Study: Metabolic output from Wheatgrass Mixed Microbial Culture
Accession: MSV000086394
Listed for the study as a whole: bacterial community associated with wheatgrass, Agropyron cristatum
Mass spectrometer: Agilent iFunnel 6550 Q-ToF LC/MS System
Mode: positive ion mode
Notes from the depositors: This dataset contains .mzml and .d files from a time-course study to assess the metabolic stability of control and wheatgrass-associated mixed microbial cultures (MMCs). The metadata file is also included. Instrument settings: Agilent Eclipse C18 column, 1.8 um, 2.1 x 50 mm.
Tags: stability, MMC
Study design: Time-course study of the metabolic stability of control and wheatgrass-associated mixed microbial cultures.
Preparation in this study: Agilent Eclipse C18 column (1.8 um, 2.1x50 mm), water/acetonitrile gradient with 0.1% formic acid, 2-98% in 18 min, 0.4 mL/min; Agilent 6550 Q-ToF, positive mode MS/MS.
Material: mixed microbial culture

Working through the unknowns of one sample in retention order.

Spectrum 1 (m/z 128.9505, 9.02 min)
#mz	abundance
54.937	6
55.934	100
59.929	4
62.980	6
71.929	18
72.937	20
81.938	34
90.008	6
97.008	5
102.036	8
Reads as inorganic or metal-containing ion. Confidence 0.80.

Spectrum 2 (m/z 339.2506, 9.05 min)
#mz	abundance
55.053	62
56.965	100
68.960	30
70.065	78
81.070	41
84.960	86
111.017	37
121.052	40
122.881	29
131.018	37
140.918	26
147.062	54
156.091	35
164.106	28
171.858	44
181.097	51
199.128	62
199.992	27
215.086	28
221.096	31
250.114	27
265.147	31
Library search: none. No confident formula. By mass alone: 81.070 C6H9+, 70.065 C4H8N+. Commonly read as 70.065 (proline immonium), though other structures fit.

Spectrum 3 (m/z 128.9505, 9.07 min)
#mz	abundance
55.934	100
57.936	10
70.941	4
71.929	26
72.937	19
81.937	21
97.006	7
Reads as inorganic or metal-containing ion. Confidence 0.80.

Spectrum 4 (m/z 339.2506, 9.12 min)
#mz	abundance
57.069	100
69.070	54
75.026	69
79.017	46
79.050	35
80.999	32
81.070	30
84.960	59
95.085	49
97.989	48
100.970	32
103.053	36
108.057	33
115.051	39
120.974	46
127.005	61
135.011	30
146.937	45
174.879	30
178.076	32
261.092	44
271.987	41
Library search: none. No confident formula. By mass alone: 103.053 C8H7+, 81.070 C6H9+, 79.017 C5H3O+, 69.070 C5H9+.

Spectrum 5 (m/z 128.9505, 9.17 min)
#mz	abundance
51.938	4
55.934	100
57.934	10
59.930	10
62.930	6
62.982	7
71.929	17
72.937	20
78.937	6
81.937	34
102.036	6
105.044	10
Reads as inorganic or metal-containing ion. Confidence 0.80.

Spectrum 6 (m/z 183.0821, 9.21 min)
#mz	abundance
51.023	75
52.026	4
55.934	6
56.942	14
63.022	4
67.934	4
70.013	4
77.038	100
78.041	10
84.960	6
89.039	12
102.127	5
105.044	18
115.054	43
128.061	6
C13H11O+; most likely C13H10O as [M+H]+. No structure assigned. Confidence 0.82.
Chance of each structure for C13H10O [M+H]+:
- Benzophenone, O=C(c1ccccc1)c1ccccc1, p=0.22
- not listed, p=0.78
Annotated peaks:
- 51.023: C4H3+
- 63.022: C5H3+
- 77.038: C6H5+
- 89.039: C7H5+
- 115.054: C9H7+

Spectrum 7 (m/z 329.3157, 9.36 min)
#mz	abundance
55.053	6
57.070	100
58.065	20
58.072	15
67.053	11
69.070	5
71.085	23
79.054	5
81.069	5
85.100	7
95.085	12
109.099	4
Tentatively N,N-dimethyl-3-(tetradecanoylamino)propan-1-amine oxide, CCCCCCCCCCCCCC(=O)NCCC[N+](C)(C)[O-] or a related isomer (C19H40N2O2, [M+H]+). Likely class: Fatty Acyls. Confidence 0.51.
Chance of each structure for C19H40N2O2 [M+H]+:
- N,N-dimethyl-3-(tetradecanoylamino)propan-1-amine oxide, CCCCCCCCCCCCCC(=O)NCCC[N+](C)(C)[O-], p=0.51
- not listed, p=0.49
Annotated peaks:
- 55.053: C4H7+
- 57.070: C4H9+
- 58.065: C3H8N+
- 67.053: C5H7+
- 69.070: C5H9+
- 71.085: C5H11+
- 79.054: C6H7+
- 81.069: C6H9+
- 85.100: C6H13+
- 95.085: C7H11+

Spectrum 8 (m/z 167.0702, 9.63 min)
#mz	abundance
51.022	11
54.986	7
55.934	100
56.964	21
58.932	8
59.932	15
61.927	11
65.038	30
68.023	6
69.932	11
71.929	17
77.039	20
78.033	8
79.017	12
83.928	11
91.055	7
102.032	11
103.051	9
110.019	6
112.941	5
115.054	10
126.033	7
C9H11O3+; most likely C9H10O3 as [M+H]+. No structure assigned. Some main peaks are unassigned, so the spectrum may be mixed.

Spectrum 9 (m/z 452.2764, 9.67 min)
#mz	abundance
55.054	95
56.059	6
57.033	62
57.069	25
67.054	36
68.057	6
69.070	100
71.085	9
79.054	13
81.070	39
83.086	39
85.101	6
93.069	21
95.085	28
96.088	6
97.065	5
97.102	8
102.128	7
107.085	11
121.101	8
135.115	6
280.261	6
Best ion formula, uncertain: C21H43NO7P+. Confidence 0.75.
Annotated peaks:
- 55.054: C4H7+
- 57.033: C3H5O+
- 57.069: C4H9+
- 67.054: C5H7+
- 69.070: C5H9+
- 71.085: C5H11+
- 79.054: C6H7+
- 81.070: C6H9+
- 83.086: C6H11+
- 85.101: C6H13+
- 93.069: C7H9+
- 95.085: C7H11+
- 97.065: C6H9O+
- 97.102: C7H13+
- 102.128: C6H16N+
- 107.085: C8H11+
- 121.101: C9H13+

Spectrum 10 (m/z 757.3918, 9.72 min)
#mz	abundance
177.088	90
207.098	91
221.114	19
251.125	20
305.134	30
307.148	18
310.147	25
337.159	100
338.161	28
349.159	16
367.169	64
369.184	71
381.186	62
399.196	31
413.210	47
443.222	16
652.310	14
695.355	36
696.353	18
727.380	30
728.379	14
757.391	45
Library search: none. No confident formula. Neutral losses: CH2O to 727.380.

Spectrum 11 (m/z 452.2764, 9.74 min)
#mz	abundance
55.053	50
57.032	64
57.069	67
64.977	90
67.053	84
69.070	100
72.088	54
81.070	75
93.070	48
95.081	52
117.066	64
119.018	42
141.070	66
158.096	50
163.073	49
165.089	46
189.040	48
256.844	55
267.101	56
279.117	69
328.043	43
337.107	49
Best ion formula, uncertain: C21H43NO7P+. A better scan would help confirm this.

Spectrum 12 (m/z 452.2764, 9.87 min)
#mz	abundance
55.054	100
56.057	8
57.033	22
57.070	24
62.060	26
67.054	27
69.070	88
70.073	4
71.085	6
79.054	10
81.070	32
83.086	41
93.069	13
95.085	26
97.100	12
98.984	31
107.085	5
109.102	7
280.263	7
C21H43NO7P+; most likely C21H42NO7P as [M+H]+. No structure assigned. Confidence 0.75.
Annotated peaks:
- 55.054: C4H7+
- 57.033: C3H5O+
- 57.070: C4H9+
- 62.060: C2H8NO+
- 67.054: C5H7+
- 69.070: C5H9+
- 71.085: C5H11+
- 79.054: C6H7+
- 81.070: C6H9+
- 83.086: C6H11+
- 93.069: C7H9+
- 95.085: C7H11+
- 97.100: C7H13+
- 98.984: H4O4P+
- 107.085: C8H11+
- 109.102: C8H13+
- 280.263: C18H34NO+

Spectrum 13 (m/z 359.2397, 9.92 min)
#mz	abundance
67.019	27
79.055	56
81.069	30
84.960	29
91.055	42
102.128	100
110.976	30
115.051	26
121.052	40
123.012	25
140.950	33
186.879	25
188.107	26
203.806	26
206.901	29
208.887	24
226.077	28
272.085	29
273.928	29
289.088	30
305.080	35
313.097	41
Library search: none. No confident formula. By mass alone: 102.128 C6H16N+, 81.069 C6H9+, 79.055 C6H7+.

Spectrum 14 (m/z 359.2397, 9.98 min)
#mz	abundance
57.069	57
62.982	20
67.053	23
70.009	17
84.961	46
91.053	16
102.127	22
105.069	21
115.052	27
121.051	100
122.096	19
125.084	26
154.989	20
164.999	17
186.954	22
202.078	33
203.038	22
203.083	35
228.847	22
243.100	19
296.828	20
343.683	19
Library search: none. No confident formula. By mass alone: 122.096 C8H12N+, 121.051 C5H5N4+, 105.069 C8H9+, 102.127 C6H16N+, 57.069 C4H9+.

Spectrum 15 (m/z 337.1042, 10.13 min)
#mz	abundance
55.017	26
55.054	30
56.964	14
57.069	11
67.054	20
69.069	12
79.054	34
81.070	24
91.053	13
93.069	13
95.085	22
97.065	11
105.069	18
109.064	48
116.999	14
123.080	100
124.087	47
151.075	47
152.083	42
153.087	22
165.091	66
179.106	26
Best ion formula, uncertain: C18H18NaO5+. The call may need more than this one scan. Confidence 0.70.
Annotated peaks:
- 55.017: C3H3O+
- 55.054: C4H7+
- 57.069: C4H9+
- 67.054: C5H7+
- 69.069: C5H9+
- 79.054: C6H7+
- 81.070: C6H9+
- 93.069: C7H9+
- 95.085: C7H11+
- 97.065: C6H9O+
- 105.069: C8H9+
- 109.064: C7H9O+
- 123.080: C8H11O+
- 151.075: C9H11O2+
- 152.083: C9H12O2+•
- 165.091: C10H13O2+
- 179.106: C11H15O2+

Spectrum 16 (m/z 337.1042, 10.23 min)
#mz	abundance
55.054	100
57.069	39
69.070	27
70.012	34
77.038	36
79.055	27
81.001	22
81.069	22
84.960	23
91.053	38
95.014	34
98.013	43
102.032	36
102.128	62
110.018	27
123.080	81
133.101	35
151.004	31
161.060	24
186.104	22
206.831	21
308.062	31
Best ion formula, uncertain: C18H18NaO5+.

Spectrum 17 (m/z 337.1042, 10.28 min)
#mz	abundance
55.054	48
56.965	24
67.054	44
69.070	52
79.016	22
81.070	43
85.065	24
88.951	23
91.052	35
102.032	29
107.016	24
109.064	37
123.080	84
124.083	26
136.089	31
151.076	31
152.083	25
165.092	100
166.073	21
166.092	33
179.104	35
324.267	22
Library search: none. No confident formula. By mass alone: 165.092 C10H13O2+, 151.076 C9H11O2+, 123.080 C8H11O+, 85.065 C5H9O+, 81.070 C6H9+, 69.070 C5H9+, 67.054 C5H7+, 55.054 C4H7+.

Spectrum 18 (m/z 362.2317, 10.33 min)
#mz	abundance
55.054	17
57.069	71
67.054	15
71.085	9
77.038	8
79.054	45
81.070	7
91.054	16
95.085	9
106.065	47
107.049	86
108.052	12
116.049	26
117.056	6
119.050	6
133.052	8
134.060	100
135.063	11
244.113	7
Best ion formula, uncertain: C21H32NO4+. A better scan would help confirm this. Confidence 0.75.
Annotated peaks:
- 55.054: C4H7+
- 57.069: C4H9+
- 67.054: C5H7+
- 71.085: C5H11+
- 77.038: C6H5+
- 79.054: C6H7+
- 81.070: C6H9+
- 91.054: C7H7+
- 95.085: C7H11+
- 106.065: C7H8N+
- 107.049: C7H7O+
- 116.049: C8H6N+
- 119.050: C8H7O+
- 134.060: C8H8NO+

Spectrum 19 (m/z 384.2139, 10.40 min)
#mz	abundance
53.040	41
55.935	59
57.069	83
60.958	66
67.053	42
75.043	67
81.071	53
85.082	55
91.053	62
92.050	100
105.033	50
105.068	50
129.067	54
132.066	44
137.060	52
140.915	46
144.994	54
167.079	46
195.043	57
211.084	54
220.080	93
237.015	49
Best ion formula, uncertain: C21H31NNaO4+. Another ion of the same compound would help confirm this.

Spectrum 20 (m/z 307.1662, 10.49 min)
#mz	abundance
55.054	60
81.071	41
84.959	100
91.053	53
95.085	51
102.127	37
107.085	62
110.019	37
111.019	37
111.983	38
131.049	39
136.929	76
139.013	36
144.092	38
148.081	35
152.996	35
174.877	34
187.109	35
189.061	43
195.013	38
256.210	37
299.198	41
Best ion formula, uncertain: C19H24NaO2+. Some main peaks are unassigned, so the spectrum may be mixed.

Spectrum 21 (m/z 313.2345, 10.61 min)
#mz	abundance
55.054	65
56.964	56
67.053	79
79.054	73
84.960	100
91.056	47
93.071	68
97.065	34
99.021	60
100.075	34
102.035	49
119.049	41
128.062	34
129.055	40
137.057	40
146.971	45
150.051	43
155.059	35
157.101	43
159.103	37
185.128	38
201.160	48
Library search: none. No confident formula. By mass alone: 97.065 C6H9O+, 79.054 C6H7+, 67.053 C5H7+, 55.054 C4H7+.

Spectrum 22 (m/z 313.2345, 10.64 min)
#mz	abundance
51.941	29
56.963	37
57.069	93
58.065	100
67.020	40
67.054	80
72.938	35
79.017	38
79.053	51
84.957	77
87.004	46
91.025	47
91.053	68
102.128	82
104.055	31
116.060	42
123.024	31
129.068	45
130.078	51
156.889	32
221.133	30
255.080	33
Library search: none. No confident formula. By mass alone: 102.128 C6H16N+, 79.017 C5H3O+, 67.054 C5H7+, 58.065 C3H8N+, 57.069 C4H9+.
